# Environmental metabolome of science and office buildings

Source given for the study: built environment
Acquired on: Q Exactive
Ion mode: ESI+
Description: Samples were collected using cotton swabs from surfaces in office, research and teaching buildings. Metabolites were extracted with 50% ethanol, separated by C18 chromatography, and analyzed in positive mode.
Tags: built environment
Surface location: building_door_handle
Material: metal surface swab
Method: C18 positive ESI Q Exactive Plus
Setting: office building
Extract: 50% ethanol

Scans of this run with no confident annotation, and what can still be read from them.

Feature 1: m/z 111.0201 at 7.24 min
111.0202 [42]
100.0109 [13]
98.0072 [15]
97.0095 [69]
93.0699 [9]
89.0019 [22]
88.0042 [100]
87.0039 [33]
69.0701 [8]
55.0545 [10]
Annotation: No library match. No confident formula.

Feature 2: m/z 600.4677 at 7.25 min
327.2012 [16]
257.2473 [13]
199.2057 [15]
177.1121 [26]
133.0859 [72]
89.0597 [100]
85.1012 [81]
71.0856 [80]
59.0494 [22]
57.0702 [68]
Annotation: [M+NH4]+ of C30H62O10; a weak lead is CCCCCCCCCCOCC(C)OCC(C)OCCOCCOCCOCCOCCOCCOCCO or something close to it.
Structure candidates for C30H62O10 [M+NH4]+, most likely first: CCCCCCCCCCOCC(C)OCC(C)OCCOCCOCCOCCOCCOCCOCCO: 0.66; Polidocanol, CCCCCCCCCCCCOCCOCCOCCOCCOCCOCCOCCOCCOCCO: 0.07; not listed: 0.27
Peaks: m/z 57.0702 C4H9+; m/z 59.0494 C3H7O+; m/z 71.0856 C5H11+; m/z 85.1012 C6H13+; m/z 89.0597 C4H9O2+; m/z 133.0859 C6H13O3+; m/z 177.1121 C8H17O4+; m/z 199.2057 C13H27O+; m/z 257.2473 C16H33O2+; m/z 327.2012 C14H31O8+

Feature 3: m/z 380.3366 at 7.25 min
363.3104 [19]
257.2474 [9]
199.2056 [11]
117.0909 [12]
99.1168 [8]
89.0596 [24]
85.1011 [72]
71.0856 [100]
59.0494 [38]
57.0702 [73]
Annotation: [M+NH4]+ of C20H42O5; a weak lead is 2-[2-[2-[2-(5-methylundecoxy)ethoxy]ethoxy]ethoxy]ethanol, CCCCCCC(C)CCCCOCCOCCOCCOCCO or something close to it.
Peaks: m/z 57.0702 C4H9+; m/z 59.0494 C3H7O+; m/z 71.0856 C5H11+; m/z 85.1011 C6H13+; m/z 99.1168 C7H15+; m/z 117.0909 C6H13O2+; m/z 199.2056 C13H27O+; m/z 363.3104 C20H43O5+

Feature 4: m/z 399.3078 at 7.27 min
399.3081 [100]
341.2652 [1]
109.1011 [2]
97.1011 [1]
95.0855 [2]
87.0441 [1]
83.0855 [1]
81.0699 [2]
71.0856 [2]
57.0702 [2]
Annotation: Tentative composition C21H44NaO5+. Another ion of the same compound would help confirm this.
Peaks: m/z 57.0702 C4H9+; m/z 71.0856 C5H11+; m/z 81.0699 C6H9+; m/z 83.0855 C6H11+; m/z 87.0441 C4H7O2+; m/z 95.0855 C7H11+; m/z 97.1011 C7H13+; m/z 109.1011 C8H13+; m/z 341.2652 C18H38NaO4+; m/z 399.3081 precursor

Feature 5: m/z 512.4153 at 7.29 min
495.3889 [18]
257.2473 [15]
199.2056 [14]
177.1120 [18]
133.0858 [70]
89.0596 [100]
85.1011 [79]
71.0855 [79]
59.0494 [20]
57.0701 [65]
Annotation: [M+NH4]+ of C26H54O8; a weak lead is Dodecylheptaglycol, CCCCCCCCCCCCOCCOCCOCCOCCOCCOCCOCCO or something close to it. Class: Organooxygen compounds.
Structure candidates for C26H54O8 [M+NH4]+, most likely first: Dodecylheptaglycol, CCCCCCCCCCCCOCCOCCOCCOCCOCCOCCOCCO: 0.53; not listed: 0.47
Peaks: m/z 57.0701 C4H9+; m/z 59.0494 C3H7O+; m/z 71.0855 C5H11+; m/z 85.1011 C6H13+; m/z 89.0596 C4H9O2+; m/z 133.0858 C6H13O3+; m/z 177.1120 C8H17O4+; m/z 199.2056 C13H27O+; m/z 257.2473 C16H33O2+; m/z 495.3889 C26H55O8+

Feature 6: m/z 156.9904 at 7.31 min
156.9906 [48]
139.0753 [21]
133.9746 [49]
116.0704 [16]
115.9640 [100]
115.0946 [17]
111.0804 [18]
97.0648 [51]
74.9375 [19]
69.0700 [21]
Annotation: Likely inorganic or metal-containing ion. A better scan would help confirm this.

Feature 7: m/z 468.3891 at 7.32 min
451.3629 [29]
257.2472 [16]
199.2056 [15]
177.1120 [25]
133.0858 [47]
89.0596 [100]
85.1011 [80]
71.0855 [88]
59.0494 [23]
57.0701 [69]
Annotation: [M+NH4]+ of C24H50O7; a weak lead is Hexaethylene glycol monododecyl ether, CCCCCCCCCCCCOCCOCCOCCOCCOCCOCCO or something close to it.
Structure candidates for C24H50O7 [M+NH4]+, most likely first: Hexaethylene glycol monododecyl ether, CCCCCCCCCCCCOCCOCCOCCOCCOCCOCCO: 0.56; not listed: 0.44
Peaks: m/z 57.0701 C4H9+; m/z 59.0494 C3H7O+; m/z 71.0855 C5H11+; m/z 85.1011 C6H13+; m/z 199.2056 C13H27O+; m/z 257.2472 C16H33O2+; m/z 451.3629 C24H51O7+

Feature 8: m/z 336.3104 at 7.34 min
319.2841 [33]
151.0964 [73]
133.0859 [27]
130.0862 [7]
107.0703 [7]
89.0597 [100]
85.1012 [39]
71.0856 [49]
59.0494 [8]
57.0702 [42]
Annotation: Likely Triethylene Glycol Monododecyl Ether, CCCCCCCCCCCCOCCOCCOCCO or a close isomer (C18H38O4, [M+NH4]+).
Structure candidates for C18H38O4 [M+NH4]+, most likely first: Triethylene Glycol Monododecyl Ether, CCCCCCCCCCCCOCCOCCOCCO: 0.78; 2-[2-[2-(10-methylundecoxy)ethoxy]ethoxy]ethanol, CC(C)CCCCCCCCCOCCOCCOCCO: 0.03; not listed: 0.19
Peaks: m/z 57.0702 C4H9+; m/z 59.0494 C3H7O+; m/z 71.0856 C5H11+; m/z 85.1012 C6H13+; m/z 107.0703 C4H11O3+; m/z 151.0964 C6H15O4+; m/z 319.2841 C18H39O4+

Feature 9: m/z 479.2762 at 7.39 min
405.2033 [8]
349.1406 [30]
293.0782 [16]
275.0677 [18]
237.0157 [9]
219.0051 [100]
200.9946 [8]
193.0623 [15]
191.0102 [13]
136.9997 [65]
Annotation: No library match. Candidate ion formulas, none certain: C23H44O8P+ 0.74. Top candidate: [M+H]+ of C23H43O8P. If C23H44O8P+: assigned ions: 405.2033 C19H34O7P+, 349.1406 C15H26O7P+, 293.0782 C11H18O7P+, 237.0157 C7H10O7P+, 219.0051 C7H8O6P+, 200.9946 C7H6O5P+, 193.0623 C7H14O4P+, 191.0102 C6H8O5P+, 136.9997 C3H6O4P+.

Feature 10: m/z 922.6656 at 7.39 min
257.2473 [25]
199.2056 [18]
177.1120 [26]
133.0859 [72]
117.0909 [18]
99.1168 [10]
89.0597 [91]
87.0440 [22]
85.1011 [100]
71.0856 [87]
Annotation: Likely formula C45H92O17 ([M+NH4]+, ion C45H96NO17+).
Structure candidates for C45H92O17 [M+NH4]+, most likely first: CCCCCCCCCCOCC(C)OCC(C)OCC(C)OCCOCCOCCOCCOCCOCCOCCOCCOCCOCCOCCOCCOCCO (in silico): 0.17; not listed: 0.83
Peaks: m/z 71.0856 C5H11+; m/z 85.1011 C6H13+; m/z 87.0440 C4H7O2+; m/z 89.0597 C4H9O2+; m/z 99.1168 C7H15+; m/z 117.0909 C6H13O2+; m/z 133.0859 C6H13O3+; m/z 177.1120 C8H17O4+; m/z 199.2056 C13H27O+; m/z 257.2473 C16H33O2+

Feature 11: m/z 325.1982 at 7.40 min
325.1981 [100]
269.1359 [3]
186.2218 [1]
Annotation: Tentative composition C16H30NaO5+. A better scan would help confirm this.
Peaks: m/z 269.1359 C12H22NaO5+; m/z 325.1981 precursor

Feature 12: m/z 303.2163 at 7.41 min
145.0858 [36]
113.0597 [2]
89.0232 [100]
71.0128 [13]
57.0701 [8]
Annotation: Tentatively dibutyl 2-butoxybutanedioate, CCCCOC(=O)CC(OCCCC)C(=O)OCCCC (C16H30O5, [M+H]+).
Structure candidates for C16H30O5 [M+H]+, most likely first: dibutyl 2-butoxybutanedioate, CCCCOC(=O)CC(OCCCC)C(=O)OCCCC: 0.60; bis(2-methylpropyl) 2-(2-methylpropoxy)butanedioate, CC(C)COC(=O)CC(OCC(C)C)C(=O)OCC(C)C: 0.09; not listed: 0.31
Peaks: m/z 57.0701 C4H9+; m/z 71.0128 C3H3O2+; m/z 89.0232 C3H5O3+; m/z 145.0858 C7H13O3+

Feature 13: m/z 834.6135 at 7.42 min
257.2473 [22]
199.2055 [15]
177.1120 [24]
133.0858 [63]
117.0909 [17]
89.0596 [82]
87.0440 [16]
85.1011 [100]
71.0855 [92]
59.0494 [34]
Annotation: [M+NH4]+ of C41H84O15; a weak lead is CCCCCCCCCCCCCOCCOCCOCCOCCOCCOCCOCCOCCOCCOCCOCCOCCOCCOCCO or something close to it.
Structure candidates for C41H84O15 [M+NH4]+, most likely first: CCCCCCCCCCCCCOCCOCCOCCOCCOCCOCCOCCOCCOCCOCCOCCOCCOCCOCCO: 0.15; CCCCCCCCCCOCC(C)OCC(C)OCC(C)OCCOCCOCCOCCOCCOCCOCCOCCOCCOCCOCCO (in silico): 0.10; not listed: 0.75
Peaks: m/z 59.0494 C3H7O+; m/z 71.0855 C5H11+; m/z 85.1011 C6H13+; m/z 87.0440 C4H7O2+; m/z 89.0596 C4H9O2+; m/z 117.0909 C6H13O2+; m/z 133.0858 C6H13O3+; m/z 177.1120 C8H17O4+; m/z 199.2055 C13H27O+; m/z 257.2473 C16H33O2+

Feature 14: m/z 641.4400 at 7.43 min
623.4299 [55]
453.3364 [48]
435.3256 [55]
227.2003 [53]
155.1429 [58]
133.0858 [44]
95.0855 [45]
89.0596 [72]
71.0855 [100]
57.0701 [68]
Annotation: Tentative composition C39H61O7+. A better scan would help confirm this.
Peaks: m/z 57.0701 C4H9+; m/z 71.0855 C5H11+; m/z 95.0855 C7H11+; m/z 155.1429 C10H19O+; m/z 227.2003 C14H27O2+; m/z 435.3256 C30H43O2+; m/z 453.3364 C30H45O3+; m/z 623.4299 C39H59O6+

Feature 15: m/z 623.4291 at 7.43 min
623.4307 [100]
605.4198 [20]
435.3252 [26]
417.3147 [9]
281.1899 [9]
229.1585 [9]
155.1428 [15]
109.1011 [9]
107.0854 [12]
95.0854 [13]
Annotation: Tentative composition C39H59O6+.
Peaks: m/z 95.0854 C7H11+; m/z 107.0854 C8H11+; m/z 109.1011 C8H13+; m/z 155.1428 C10H19O+; m/z 229.1585 C16H21O+; m/z 281.1899 C20H25O+; m/z 417.3147 C30H41O+; m/z 435.3252 C30H43O2+; m/z 605.4198 C39H57O5+; m/z 623.4307 precursor

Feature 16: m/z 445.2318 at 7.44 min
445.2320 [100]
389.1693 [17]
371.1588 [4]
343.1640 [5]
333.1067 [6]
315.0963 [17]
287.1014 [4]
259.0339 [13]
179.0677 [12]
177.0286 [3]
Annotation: Tentatively dibutyl 2-dibutoxyphosphorylbutanedioate, CCCCOC(=O)CC(C(=O)OCCCC)P(=O)(OCCCC)OCCCC (C20H39O7P, [M+Na]+).
Structure candidates for C20H39O7P [M+Na]+, most likely first: dibutyl 2-dibutoxyphosphorylbutanedioate, CCCCOC(=O)CC(C(=O)OCCCC)P(=O)(OCCCC)OCCCC: 0.54; CC(C)COC(=O)CC(C(=O)OCC(C)C)P(=O)(OCC(C)C)OCC(C)C (in silico): 0.06; not listed: 0.40
Peaks: m/z 177.0286 C4H11NaO4P+; m/z 179.0677 C8H12NaO3+; m/z 259.0339 C8H13NaO6P+; m/z 287.1014 C11H21NaO5P+; m/z 315.0963 C12H21NaO6P+; m/z 333.1067 C12H23NaO7P+; m/z 343.1640 C15H29NaO5P+; m/z 371.1588 C16H29NaO6P+; m/z 389.1693 C16H31NaO7P+; m/z 445.2320 precursor

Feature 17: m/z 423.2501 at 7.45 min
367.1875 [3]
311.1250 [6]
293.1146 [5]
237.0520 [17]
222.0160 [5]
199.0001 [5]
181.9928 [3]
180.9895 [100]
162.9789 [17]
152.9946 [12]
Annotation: [M+H]+ of C20H39O7P, probably dibutyl 2-dibutoxyphosphorylbutanedioate, CCCCOC(=O)CC(C(=O)OCCCC)P(=O)(OCCCC)OCCCC.
Structure candidates for C20H39O7P [M+H]+, most likely first: dibutyl 2-dibutoxyphosphorylbutanedioate, CCCCOC(=O)CC(C(=O)OCCCC)P(=O)(OCCCC)OCCCC: 0.75; not listed: 0.25
Peaks: m/z 152.9946 C3H6O5P+; m/z 162.9789 C4H4O5P+; m/z 180.9895 C4H6O6P+; m/z 199.0001 C4H8O7P+; m/z 237.0520 C8H14O6P+; m/z 293.1146 C12H22O6P+; m/z 311.1250 C12H24O7P+

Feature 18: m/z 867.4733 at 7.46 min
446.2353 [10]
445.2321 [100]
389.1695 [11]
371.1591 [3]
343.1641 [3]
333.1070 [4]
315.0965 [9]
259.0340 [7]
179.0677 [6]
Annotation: Tentative composition C40H78NaO14P2+.
Peaks: m/z 179.0677 C8H12NaO3+; m/z 259.0340 C8H13NaO6P+; m/z 315.0965 C12H21NaO6P+; m/z 389.1695 C16H31NaO7P+; m/z 445.2321 C20H39NaO7P+

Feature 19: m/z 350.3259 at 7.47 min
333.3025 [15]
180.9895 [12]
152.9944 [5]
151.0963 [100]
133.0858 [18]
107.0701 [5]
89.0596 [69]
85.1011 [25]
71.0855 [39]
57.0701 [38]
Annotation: [M+NH4]+ of C19H40O4; a weak lead is 2-[2-(2-tridecoxyethoxy)ethoxy]ethanol, CCCCCCCCCCCCCOCCOCCOCCO or something close to it.
Structure candidates for C19H40O4 [M+NH4]+, most likely first: 2-[2-(2-tridecoxyethoxy)ethoxy]ethanol, CCCCCCCCCCCCCOCCOCCOCCO: 0.57; 2-[2-[2-(11-methyldodecoxy)ethoxy]ethoxy]ethanol, CC(C)CCCCCCCCCCOCCOCCOCCO: 0.07; not listed: 0.36
Peaks: m/z 57.0701 C4H9+; m/z 71.0855 C5H11+; m/z 85.1011 C6H13+; m/z 107.0701 C4H11O3+; m/z 151.0963 C6H15O4+

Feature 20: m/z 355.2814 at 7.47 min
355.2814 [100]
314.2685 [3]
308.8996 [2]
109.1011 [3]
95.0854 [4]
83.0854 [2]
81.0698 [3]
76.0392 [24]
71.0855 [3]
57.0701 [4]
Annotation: Tentative composition C19H40NaO4+. A better scan would help confirm this.

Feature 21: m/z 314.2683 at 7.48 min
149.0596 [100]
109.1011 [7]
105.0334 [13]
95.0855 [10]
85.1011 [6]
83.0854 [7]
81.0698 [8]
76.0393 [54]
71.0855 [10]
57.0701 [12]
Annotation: Likely N-palmitoylglycine, CCCCCCCCCCCCCCCC(=O)NCC(=O)O or a close isomer (C18H35NO3, [M+H]+).

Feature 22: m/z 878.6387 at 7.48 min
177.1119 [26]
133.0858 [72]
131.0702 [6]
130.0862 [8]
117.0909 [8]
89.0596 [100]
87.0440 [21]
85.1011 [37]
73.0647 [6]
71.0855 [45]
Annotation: [M+NH4]+ of C43H88O16; a weak lead is CCCCCCCCCCCCCOCCOCCOCCOCCOCCOCCOCCOCCOCCOCCOCCOCCOCCOCCOCCO or something close to it.
Structure candidates for C43H88O16 [M+NH4]+, most likely first: CCCCCCCCCCCCCOCCOCCOCCOCCOCCOCCOCCOCCOCCOCCOCCOCCOCCOCCOCCO: 0.28; CC(C)CCCCCCCCCCOCCOCCOCCOCCOCCOCCOCCOCCOCCOCCOCCOCCOCCOCCOCCO: 0.07; not listed: 0.65
Peaks: m/z 71.0855 C5H11+; m/z 73.0647 C4H9O+; m/z 85.1011 C6H13+; m/z 87.0440 C4H7O2+; m/z 89.0596 C4H9O2+; m/z 117.0909 C6H13O2+; m/z 131.0702 C6H11O3+; m/z 133.0858 C6H13O3+; m/z 177.1119 C8H17O4+

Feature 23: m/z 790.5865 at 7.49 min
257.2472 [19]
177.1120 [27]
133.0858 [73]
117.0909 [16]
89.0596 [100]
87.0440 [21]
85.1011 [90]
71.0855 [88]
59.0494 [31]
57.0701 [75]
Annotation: Likely formula C39H80O14 ([M+NH4]+, ion C39H84NO14+). Class: Organooxygen compounds.
Structure candidates for C39H80O14 [M+NH4]+, most likely first: CCCCCCCCCCCCCOCCOCCOCCOCCOCCOCCOCCOCCOCCOCCOCCOCCOCCO: 0.26; CC(C)CCCCCCCCCCOCCOCCOCCOCCOCCOCCOCCOCCOCCOCCOCCOCCOCCO: 0.05; not listed: 0.69
Peaks: m/z 57.0701 C4H9+; m/z 59.0494 C3H7O+; m/z 71.0855 C5H11+; m/z 85.1011 C6H13+; m/z 87.0440 C4H7O2+; m/z 89.0596 C4H9O2+; m/z 117.0909 C6H13O2+; m/z 133.0858 C6H13O3+; m/z 177.1120 C8H17O4+; m/z 257.2472 C16H33O2+

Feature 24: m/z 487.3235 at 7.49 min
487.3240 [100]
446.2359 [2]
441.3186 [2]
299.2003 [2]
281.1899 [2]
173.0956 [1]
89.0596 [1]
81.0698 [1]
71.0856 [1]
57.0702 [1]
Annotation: Likely formula C24H48O8 ([M+Na]+, ion C24H48NaO8+). Another ion of the same compound would help confirm this.
Peaks: m/z 57.0702 C4H9+; m/z 71.0856 C5H11+; m/z 81.0698 C6H9+; m/z 89.0596 C4H9O2+; m/z 173.0956 C12H13O+; m/z 441.3186 C23H46NaO6+; m/z 487.3240 precursor

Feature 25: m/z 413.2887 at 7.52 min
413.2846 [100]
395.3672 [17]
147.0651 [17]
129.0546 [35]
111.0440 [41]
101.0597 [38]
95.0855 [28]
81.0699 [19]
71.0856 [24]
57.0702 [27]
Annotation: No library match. Candidate ion formulas, none certain: C23H41O6+ 0.55. Top candidate: [M+H]+ of C23H40O6. If C23H41O6+: main product ions: 147.0651 C6H11O4+, 129.0546 C6H9O3+, 111.0440 C6H7O2+, 101.0597 C5H9O2+, 95.0855 C7H11+, 81.0699 C6H9+, 71.0856 C5H11+, 57.0702 C4H9+.

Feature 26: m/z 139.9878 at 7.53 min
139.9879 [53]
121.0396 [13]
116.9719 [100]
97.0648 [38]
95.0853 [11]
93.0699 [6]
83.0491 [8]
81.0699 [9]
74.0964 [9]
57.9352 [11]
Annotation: Likely inorganic or metal-containing ion. A better scan would help confirm this.

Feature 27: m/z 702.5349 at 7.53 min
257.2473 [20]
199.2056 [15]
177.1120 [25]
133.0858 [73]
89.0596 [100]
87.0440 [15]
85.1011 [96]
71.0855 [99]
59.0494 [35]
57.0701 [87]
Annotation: Likely formula C35H72O12 ([M+NH4]+, ion C35H76NO12+).
Structure candidates for C35H72O12 [M+NH4]+, most likely first: CCCCCCCCCCOCC(C)OCC(C)OCC(C)OCCOCCOCCOCCOCCOCCOCCOCCO (in silico): 0.15; CCCCCCCCCCCCCOCCOCCOCCOCCOCCOCCOCCOCCOCCOCCOCCO: 0.04; not listed: 0.81
Peaks: m/z 57.0701 C4H9+; m/z 59.0494 C3H7O+; m/z 71.0855 C5H11+; m/z 85.1011 C6H13+; m/z 87.0440 C4H7O2+; m/z 89.0596 C4H9O2+; m/z 133.0858 C6H13O3+; m/z 177.1120 C8H17O4+; m/z 199.2056 C13H27O+; m/z 257.2473 C16H33O2+

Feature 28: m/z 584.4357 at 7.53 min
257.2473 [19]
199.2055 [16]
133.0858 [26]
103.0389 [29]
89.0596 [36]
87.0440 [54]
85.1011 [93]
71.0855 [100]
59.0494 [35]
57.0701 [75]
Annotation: Likely formula C29H58O10 ([M+NH4]+, ion C29H62NO10+).
Peaks: m/z 57.0701 C4H9+; m/z 59.0494 C3H7O+; m/z 71.0855 C5H11+; m/z 85.1011 C6H13+; m/z 87.0440 C4H7O2+; m/z 89.0596 C4H9O2+; m/z 103.0389 C4H7O3+; m/z 133.0858 C6H13O3+; m/z 199.2055 C13H27O+; m/z 257.2473 C16H33O2+

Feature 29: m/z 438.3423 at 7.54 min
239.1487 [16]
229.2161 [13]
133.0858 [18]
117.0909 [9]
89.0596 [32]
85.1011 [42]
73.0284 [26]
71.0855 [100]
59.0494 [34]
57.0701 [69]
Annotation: Likely formula C22H44O7 ([M+NH4]+, ion C22H48NO7+).
Peaks: m/z 57.0701 C4H9+; m/z 59.0494 C3H7O+; m/z 71.0855 C5H11+; m/z 73.0284 C3H5O2+; m/z 85.1011 C6H13+; m/z 89.0596 C4H9O2+; m/z 117.0909 C6H13O2+; m/z 133.0858 C6H13O3+; m/z 229.2161 C14H29O2+; m/z 239.1487 C10H23O6+

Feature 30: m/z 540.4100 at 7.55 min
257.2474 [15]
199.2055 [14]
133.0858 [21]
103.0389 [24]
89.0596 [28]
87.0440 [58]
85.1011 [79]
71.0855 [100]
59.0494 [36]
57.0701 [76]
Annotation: [M+NH4]+ of C27H54O9; a weak lead is CCCCCCCCCCCCCOCCOCCOCCOCCOCCOCCOCC(=O)O or something close to it.
Structure candidates for C27H54O9 [M+NH4]+, most likely first: CCCCCCCCCCCCCOCCOCCOCCOCCOCCOCCOCC(=O)O: 0.63; not listed: 0.37
Peaks: m/z 57.0701 C4H9+; m/z 59.0494 C3H7O+; m/z 71.0855 C5H11+; m/z 85.1011 C6H13+; m/z 87.0440 C4H7O2+; m/z 89.0596 C4H9O2+; m/z 103.0389 C4H7O3+; m/z 133.0858 C6H13O3+; m/z 199.2055 C13H27O+; m/z 257.2474 C16H33O2+

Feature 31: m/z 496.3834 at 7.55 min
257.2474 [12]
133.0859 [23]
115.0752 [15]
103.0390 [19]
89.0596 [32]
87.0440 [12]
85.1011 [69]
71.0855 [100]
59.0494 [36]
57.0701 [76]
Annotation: Tentative composition C25H54NO8+.
Peaks: m/z 57.0701 C4H9+; m/z 59.0494 C3H7O+; m/z 71.0855 C5H11+; m/z 85.1011 C6H13+; m/z 87.0440 C4H7O2+; m/z 89.0596 C4H9O2+; m/z 103.0390 C4H7O3+; m/z 115.0752 C6H11O2+; m/z 133.0859 C6H13O3+; m/z 257.2474 C16H33O2+

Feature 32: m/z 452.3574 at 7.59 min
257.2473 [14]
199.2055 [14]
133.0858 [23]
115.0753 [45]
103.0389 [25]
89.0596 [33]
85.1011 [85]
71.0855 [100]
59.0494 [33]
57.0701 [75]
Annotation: Likely formula C23H46O7 ([M+NH4]+, ion C23H50NO7+).
Peaks: m/z 57.0701 C4H9+; m/z 59.0494 C3H7O+; m/z 71.0855 C5H11+; m/z 85.1011 C6H13+; m/z 89.0596 C4H9O2+; m/z 103.0389 C4H7O3+; m/z 115.0753 C6H11O2+; m/z 133.0858 C6H13O3+; m/z 199.2055 C13H27O+; m/z 257.2473 C16H33O2+

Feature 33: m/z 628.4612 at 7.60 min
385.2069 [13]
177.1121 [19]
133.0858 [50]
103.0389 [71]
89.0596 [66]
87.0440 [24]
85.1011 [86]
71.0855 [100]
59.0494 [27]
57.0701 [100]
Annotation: [M+NH4]+ of C31H62O11; a weak lead is CCCCCCCCCCCCCOCCOCCOCCOCCOCCOCCOCCOCCOCC(=O)O or something close to it. Class: Carboxylic acids and derivatives.
Structure candidates for C31H62O11 [M+NH4]+, most likely first: CCCCCCCCCCCCCOCCOCCOCCOCCOCCOCCOCCOCCOCC(=O)O: 0.56; not listed: 0.44
Peaks: m/z 57.0701 C4H9+; m/z 59.0494 C3H7O+; m/z 71.0855 C5H11+; m/z 85.1011 C6H13+; m/z 87.0440 C4H7O2+; m/z 89.0596 C4H9O2+; m/z 103.0389 C4H7O3+; m/z 133.0858 C6H13O3+; m/z 177.1121 C8H17O4+; m/z 385.2069 C16H33O10+

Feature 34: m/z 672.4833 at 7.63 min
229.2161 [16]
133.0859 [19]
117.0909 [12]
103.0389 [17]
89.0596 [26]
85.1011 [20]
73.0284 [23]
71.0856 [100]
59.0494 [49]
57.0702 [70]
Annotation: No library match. No confident formula. Fragments with one fitting formula: 133.0859 C6H13O3+, 117.0909 C6H13O2+, 103.0389 C4H7O3+, 89.0596 C4H9O2+, 85.1011 C6H13+, 73.0284 C3H5O2+, 71.0856 C5H11+, 59.0494 C3H7O+, 57.0702 C4H9+.
